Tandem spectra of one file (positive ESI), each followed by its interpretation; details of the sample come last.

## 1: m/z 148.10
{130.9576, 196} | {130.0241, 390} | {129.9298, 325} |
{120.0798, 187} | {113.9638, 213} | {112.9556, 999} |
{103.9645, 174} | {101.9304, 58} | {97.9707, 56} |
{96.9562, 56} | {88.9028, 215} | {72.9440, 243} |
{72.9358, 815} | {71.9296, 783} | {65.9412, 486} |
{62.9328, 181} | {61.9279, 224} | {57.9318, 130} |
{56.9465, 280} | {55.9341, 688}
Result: Reads as inorganic or metal-containing ion. (p = 0.80). Observed at 19.8 min.

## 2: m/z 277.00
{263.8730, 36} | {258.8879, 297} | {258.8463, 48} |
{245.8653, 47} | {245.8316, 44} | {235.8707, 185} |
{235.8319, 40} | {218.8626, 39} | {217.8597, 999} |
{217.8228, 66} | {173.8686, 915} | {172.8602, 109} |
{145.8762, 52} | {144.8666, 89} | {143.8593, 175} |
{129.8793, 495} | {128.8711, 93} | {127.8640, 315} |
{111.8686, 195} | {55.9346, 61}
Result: Reads as inorganic or metal-containing ion. (p = 0.80). Observed at 19.9 min.

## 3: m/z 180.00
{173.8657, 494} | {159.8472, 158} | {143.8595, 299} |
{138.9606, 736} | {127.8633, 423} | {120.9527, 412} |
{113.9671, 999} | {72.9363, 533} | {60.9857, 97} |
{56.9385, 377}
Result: Reads as inorganic or metal-containing ion. This scan alone may not settle the call. (p = 0.78). Observed at 19.8 min.

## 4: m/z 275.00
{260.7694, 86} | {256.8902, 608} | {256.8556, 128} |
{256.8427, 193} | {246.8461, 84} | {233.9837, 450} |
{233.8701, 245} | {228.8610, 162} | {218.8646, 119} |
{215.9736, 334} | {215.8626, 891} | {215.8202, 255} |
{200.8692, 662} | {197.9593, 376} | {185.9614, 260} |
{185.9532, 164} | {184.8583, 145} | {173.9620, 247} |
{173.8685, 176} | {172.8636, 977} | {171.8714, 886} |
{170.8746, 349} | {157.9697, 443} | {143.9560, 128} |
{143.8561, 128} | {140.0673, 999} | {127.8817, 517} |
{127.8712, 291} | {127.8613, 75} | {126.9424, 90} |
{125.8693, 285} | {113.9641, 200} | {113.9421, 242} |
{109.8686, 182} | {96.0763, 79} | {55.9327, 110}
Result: Reads as inorganic or metal-containing ion. This scan alone may not settle the call. (p = 0.78). Observed at 19.9 min.

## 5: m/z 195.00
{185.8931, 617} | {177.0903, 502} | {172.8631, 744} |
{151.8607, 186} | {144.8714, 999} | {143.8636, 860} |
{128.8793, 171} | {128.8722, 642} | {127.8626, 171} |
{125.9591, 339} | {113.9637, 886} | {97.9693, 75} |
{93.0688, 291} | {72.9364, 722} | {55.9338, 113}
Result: Reads as inorganic or metal-containing ion. (p = 0.80). Observed at 19.9 min.

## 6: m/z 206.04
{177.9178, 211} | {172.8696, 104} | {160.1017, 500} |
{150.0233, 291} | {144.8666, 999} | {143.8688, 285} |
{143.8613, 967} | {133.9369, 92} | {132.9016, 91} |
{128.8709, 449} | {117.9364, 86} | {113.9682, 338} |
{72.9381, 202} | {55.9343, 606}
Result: Reads as inorganic or metal-containing ion. (p = 0.80). Observed at 19.9 min.

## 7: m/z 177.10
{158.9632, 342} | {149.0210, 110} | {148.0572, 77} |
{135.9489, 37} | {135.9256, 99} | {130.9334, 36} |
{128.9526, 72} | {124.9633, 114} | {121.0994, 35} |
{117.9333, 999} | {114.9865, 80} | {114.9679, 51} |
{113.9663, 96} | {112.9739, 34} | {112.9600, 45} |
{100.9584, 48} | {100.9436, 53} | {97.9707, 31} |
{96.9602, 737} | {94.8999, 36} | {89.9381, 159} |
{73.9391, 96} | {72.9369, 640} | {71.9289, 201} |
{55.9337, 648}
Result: Reads as inorganic or metal-containing ion. (p = 0.80). Observed at 19.9 min.

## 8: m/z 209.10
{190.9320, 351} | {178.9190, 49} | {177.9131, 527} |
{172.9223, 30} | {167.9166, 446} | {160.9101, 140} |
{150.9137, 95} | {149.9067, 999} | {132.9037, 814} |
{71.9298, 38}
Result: Reads as inorganic or metal-containing ion. (p = 0.80). Observed at 19.9 min.

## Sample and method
Species: Mus musculus
Mass spectrometer: ABI Sciex 5600 TripleTOF
Treatment: none (chow diet)
Genotype: Ahr heterozygous (Ahr+/-)
Material: serum
Run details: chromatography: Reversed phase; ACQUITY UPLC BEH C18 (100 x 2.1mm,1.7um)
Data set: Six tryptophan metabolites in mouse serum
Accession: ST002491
